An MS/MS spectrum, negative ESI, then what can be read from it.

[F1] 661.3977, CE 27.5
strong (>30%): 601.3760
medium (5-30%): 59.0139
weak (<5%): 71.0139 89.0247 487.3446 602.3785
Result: Mass differences fit C2H4O2 to 601.3760. Low-mass fragments fit 59.0139 C2H3O2-.

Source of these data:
Species named by the depositors: Prunus persica
MS platform: Q Exactive
Dataset: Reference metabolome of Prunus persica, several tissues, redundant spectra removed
